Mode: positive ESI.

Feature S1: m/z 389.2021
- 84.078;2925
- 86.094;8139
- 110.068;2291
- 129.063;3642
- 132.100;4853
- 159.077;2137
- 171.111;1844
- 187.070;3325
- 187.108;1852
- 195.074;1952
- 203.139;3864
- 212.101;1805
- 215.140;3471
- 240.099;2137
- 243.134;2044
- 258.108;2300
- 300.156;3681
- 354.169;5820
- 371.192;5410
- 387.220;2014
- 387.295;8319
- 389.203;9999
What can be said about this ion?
Not annotated. Retention 1.9 min.

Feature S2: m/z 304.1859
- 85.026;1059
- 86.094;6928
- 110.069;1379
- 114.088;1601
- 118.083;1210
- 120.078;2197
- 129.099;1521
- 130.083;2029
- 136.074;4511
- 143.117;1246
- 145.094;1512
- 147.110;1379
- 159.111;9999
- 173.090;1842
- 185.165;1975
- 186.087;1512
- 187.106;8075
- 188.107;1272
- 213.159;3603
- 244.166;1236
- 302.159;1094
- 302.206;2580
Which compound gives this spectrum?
C13H26N3O5+; most likely C13H25N3O5 as [M+H]+. No structure assigned. A better scan would help confirm this. (p = 0.78). Retention 1.9 min.
Chance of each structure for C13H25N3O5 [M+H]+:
- Thr-Ala-Leu, CC(C)CC(NC(=O)C(C)NC(=O)C(N)C(C)O)C(=O)O 11%
- Thr-Ala-Ile, CCC(C)C(NC(=O)C(C)NC(=O)C(N)C(C)O)C(=O)O 7%
- Ala-Thr-Leu, CC(C)CC(NC(=O)C(NC(=O)C(C)N)C(C)O)C(=O)O 3%
- not listed 79%
Peak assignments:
- 136.074 C8H10NO+
- 143.117 C7H15N2O+
- 159.111 C7H15N2O2+
- 173.090 C7H13N2O3+
- 187.106 C8H15N2O3+
- 213.159 C11H21N2O2+ (C2H5NO3 lost)

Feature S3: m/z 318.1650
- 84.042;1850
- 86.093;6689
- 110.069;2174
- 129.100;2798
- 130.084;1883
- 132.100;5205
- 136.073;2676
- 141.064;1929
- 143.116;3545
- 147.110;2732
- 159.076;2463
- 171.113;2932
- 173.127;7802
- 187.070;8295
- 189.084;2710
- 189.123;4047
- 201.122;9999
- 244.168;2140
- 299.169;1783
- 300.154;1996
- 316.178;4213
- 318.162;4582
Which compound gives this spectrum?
C13H24N3O6+; most likely C13H23N3O6 as [M+H]+. No structure assigned. Retention 1.9 min.

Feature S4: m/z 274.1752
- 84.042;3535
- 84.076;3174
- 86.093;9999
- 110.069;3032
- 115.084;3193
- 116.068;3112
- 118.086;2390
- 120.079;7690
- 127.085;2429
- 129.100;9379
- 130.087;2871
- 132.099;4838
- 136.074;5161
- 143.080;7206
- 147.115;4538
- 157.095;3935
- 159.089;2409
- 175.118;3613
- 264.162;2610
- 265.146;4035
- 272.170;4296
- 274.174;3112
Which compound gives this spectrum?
Best ion formula, uncertain: C12H24N3O4+. A better scan would help confirm this. Retention 1.9 min.

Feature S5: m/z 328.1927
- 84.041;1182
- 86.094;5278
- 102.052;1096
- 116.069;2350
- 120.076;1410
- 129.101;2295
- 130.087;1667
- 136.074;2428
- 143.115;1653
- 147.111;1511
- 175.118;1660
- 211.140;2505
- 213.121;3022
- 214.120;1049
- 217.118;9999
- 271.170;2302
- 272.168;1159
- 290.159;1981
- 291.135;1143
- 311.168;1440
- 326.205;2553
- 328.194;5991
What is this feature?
Best ion formula, uncertain: C17H30NO3S+. This spectrum alone may not be enough to confirm it. Some main peaks are unassigned, so the spectrum may be mixed. Retention 1.9 min.

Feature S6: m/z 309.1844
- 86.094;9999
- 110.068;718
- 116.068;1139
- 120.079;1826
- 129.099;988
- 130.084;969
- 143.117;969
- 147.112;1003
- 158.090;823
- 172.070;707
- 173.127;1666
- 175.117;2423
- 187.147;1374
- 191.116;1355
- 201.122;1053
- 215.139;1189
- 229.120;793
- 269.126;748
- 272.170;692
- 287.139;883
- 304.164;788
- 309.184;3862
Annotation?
Low-mass fragments fit 147.112 C6H15N2O2+. Retention 1.9 min.

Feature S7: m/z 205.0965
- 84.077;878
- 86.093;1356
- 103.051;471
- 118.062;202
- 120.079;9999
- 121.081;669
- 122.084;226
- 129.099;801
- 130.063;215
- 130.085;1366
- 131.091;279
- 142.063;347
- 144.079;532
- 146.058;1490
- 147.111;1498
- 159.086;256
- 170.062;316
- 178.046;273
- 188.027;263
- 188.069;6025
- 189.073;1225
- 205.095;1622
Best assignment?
Composition C11H13N2O2+; not identified further. A better scan would help confirm this. Retention 1.9 min.

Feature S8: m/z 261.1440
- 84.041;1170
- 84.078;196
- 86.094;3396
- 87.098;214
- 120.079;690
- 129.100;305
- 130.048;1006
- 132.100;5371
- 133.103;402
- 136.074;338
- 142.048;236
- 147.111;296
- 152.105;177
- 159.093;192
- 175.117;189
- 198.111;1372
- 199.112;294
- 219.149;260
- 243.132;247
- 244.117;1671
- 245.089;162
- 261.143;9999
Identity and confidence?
Composition C11H21N2O5+; not identified further. A better scan would help confirm this. Retention 2.0 min.

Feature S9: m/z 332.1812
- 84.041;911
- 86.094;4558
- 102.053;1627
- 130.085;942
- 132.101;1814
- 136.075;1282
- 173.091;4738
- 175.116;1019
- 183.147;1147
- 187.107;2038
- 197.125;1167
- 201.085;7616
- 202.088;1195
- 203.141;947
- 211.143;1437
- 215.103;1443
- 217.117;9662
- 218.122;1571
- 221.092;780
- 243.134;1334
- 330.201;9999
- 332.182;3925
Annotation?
C14H26N3O6+; most likely C14H25N3O6 as [M+H]+. No structure assigned. (p = 0.98). Retention 2.0 min.
Chance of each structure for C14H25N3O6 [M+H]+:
- Glu-Ala-Leu, CC(C)CC(NC(=O)C(C)NC(=O)C(N)CCC(=O)O)C(=O)O 7%
- Glu-Ala-Ile, CCC(C)C(NC(=O)C(C)NC(=O)C(N)CCC(=O)O)C(=O)O 4%
- not listed 89%
Peak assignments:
- 130.085 C6H12NO2+
- 132.101 C6H14NO2+
- 136.075 C8H10NO+
- 173.091 C7H13N2O3+
- 183.147 C10H19N2O+
- 187.107 C8H15N2O3+
- 201.085 C8H13N2O4+
- 211.143 C11H19N2O2+
- 215.103 C12H13N3O+•
- 217.117 C9H17N2O4+
- 221.092 C11H13N2O3+
- 243.134 C14H17N3O+•
- 332.182 C14H26N3O6+ precursor

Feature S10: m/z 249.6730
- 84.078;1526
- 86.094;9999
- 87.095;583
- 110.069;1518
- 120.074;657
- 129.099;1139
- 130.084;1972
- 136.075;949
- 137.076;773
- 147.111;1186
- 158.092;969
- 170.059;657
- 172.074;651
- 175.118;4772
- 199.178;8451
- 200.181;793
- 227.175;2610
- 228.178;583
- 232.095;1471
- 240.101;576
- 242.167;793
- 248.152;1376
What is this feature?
Unassigned. Retention 2.0 min.

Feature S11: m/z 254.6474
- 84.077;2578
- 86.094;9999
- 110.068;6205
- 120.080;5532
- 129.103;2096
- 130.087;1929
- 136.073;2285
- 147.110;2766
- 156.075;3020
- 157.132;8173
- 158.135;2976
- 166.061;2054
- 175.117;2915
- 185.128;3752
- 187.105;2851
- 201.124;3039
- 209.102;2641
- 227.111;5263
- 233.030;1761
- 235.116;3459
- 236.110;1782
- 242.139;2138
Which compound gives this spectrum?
No confident match or formula. Retention 2.0 min.

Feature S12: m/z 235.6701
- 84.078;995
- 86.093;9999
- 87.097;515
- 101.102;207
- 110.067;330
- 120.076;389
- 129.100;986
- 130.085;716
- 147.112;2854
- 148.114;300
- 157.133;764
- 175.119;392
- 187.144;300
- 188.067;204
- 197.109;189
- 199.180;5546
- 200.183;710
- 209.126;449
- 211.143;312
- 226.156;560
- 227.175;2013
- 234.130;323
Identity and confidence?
Unknown. Retention 2.1 min.

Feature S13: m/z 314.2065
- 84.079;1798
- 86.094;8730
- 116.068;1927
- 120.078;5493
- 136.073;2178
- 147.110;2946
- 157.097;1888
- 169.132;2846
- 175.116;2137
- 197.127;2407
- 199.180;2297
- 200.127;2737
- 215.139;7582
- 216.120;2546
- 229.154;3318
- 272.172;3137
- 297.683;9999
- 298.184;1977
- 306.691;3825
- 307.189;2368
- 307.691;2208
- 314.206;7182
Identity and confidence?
Composition C15H28N3O4+; not identified further. A better scan would help confirm this. Retention 2.1 min.

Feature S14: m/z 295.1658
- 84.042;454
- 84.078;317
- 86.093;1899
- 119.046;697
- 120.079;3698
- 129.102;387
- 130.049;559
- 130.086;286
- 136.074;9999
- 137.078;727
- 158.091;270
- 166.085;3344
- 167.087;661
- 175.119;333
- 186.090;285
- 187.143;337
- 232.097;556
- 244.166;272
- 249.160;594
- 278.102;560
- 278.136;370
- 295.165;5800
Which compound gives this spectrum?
[M+H]+ of C15H22N2O4; probably H-Tyr-Leu-OH, CC(C)CC(NC(=O)C(N)Cc1ccc(O)cc1)C(=O)O or a near isomer. Class: Carboxylic acids and derivatives. A better scan would help confirm this. (p = 0.88). Retention 2.1 min.
Chance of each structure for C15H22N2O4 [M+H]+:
- H-Tyr-Leu-OH, CC(C)CC(NC(=O)C(N)Cc1ccc(O)cc1)C(=O)O 36%
- H-Tyr-Ile-OH, CCC(C)C(NC(=O)C(N)Cc1ccc(O)cc1)C(=O)O 8%
- not listed 56%
Peak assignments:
- 130.049 C5H8NO3+
- 136.074 C8H10NO+
- 166.085 C9H12NO2+
- 295.165 C15H23N2O4+ precursor

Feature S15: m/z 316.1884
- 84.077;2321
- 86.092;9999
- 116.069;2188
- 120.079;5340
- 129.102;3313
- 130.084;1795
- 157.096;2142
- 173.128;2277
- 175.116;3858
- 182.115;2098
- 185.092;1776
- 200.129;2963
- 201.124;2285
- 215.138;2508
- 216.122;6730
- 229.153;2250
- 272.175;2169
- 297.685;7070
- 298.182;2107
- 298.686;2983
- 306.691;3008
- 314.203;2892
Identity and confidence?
Low-mass fragments fit 129.102 C6H13N2O+, 116.069 C5H10NO2+. Retention 2.1 min.

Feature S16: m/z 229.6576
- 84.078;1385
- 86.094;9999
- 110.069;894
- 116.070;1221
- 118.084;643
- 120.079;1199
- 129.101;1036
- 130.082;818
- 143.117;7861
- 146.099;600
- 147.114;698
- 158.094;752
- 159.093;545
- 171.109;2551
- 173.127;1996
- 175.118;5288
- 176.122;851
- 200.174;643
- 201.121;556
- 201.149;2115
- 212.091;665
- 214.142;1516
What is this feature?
Not annotated. Retention 2.1 min.

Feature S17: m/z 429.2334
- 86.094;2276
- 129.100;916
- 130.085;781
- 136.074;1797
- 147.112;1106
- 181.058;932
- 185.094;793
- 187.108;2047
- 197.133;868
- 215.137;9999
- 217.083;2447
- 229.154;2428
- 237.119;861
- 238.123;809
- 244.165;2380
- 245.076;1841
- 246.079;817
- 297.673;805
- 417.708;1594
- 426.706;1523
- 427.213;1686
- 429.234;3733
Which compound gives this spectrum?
C19H33N4O7+; most likely C19H32N4O7 as [M+H]+. No structure assigned. A better scan would help confirm this. (p = 0.89). Retention 2.1 min.
Chance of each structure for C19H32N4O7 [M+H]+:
- CC(C)C(N)C(=O)NC(CC(=O)O)C(=O)N1CCCC1C(=O)NC(C(=O)O)C(C)C (in silico) 5%
- CC(C)C(NC(=O)C1CCCN1C(=O)C(NC(=O)C(N)CC(=O)O)C(C)C)C(=O)O (in silico) 5%
- not listed 90%
Peak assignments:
- 130.085 C6H12NO2+
- 136.074 C8H10NO+
- 147.112 C6H15N2O2+
- 215.137 C10H19N2O3+
- 217.083 C11H11N3O2+•
- 229.154 C11H21N2O3+
- 237.119 C7H17N4O5+
- 244.165 C11H22N3O3+
- 245.076 C9H13N2O6+
- 429.234 C19H33N4O7+ precursor

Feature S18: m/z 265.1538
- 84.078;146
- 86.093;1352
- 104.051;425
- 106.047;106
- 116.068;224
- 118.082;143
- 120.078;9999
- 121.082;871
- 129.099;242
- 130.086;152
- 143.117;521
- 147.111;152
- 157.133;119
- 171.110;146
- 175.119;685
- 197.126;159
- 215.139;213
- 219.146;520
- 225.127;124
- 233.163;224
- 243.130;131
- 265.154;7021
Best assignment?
C14H21N2O3+; most likely C14H20N2O3 as [M+H]+. No structure assigned. A better scan would help confirm this. (p = 0.86). Retention 2.1 min.
Chance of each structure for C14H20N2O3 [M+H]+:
- Phenylalanylvaline, CC(C)C(NC(=O)C(N)Cc1ccccc1)C(=O)O 12%
- not listed 88%
Peak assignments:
- 143.117 C7H15N2O+
- 265.154 C14H21N2O3+ precursor

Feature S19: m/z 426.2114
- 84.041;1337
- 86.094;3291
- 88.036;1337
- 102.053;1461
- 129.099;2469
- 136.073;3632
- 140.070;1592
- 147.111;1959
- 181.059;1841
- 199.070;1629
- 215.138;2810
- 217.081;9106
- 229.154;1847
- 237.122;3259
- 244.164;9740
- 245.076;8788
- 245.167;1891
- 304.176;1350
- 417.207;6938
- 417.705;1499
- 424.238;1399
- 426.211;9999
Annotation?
Low-mass fragments fit 147.111 C6H15N2O2+, 140.070 C7H10NO2+. Retention 2.1 min.

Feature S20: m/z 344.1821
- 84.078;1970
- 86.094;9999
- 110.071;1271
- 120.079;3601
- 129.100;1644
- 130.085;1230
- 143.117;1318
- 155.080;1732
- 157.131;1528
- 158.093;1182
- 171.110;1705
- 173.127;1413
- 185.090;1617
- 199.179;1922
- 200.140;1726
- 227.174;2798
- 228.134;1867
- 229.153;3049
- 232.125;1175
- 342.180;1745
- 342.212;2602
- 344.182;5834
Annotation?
Low-mass fragments fit 120.079 C8H10N+. Commonly read as 120.079 (phenylalanine immonium), though other structures fit. Retention 2.1 min.

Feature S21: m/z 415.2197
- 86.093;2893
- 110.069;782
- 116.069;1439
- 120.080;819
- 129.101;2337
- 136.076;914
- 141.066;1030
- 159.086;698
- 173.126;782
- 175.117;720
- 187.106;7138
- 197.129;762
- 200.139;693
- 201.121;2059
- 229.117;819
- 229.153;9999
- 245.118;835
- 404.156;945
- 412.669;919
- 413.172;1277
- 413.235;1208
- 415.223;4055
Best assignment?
C18H31N4O7+; most likely C18H30N4O7 as [M+H]+. No structure assigned. A better scan would help confirm this. (p = 0.79). Retention 2.1 min.
Peak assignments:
- 120.080 C8H10N+
- 129.101 C6H13N2O+
- 159.086 C5H11N4O2+
- 175.117 C6H15N4O2+
- 187.106 C8H15N2O3+
- 201.121 C9H17N2O3+
- 229.117 C10H17N2O4+
- 229.153 C11H21N2O3+

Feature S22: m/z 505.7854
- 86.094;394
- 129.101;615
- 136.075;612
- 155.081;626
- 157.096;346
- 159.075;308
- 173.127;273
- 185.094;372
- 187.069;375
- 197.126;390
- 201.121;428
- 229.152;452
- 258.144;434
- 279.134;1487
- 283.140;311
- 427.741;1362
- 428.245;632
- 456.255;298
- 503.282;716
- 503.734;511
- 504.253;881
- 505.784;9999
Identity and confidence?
Low-mass fragments fit 159.075 C6H11N2O3+, 155.081 C7H11N2O2+, 136.075 C8H10NO+. Commonly read as 136.075 (tyrosine immonium), though other structures fit. Retention 2.2 min.

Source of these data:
Source: Mus musculus
Acquired on: maXis
Sample metadata: strain: C57Bl/6; genotype: Iga knockout; health: NASH, HCC, no IgA; extract: ethanol-water (9:1); antibiotics: none; time: 11 months; treatment: high-fat diet; method: reverse phase C18, ESI positive, maXis Impact HD; material: feces
Project: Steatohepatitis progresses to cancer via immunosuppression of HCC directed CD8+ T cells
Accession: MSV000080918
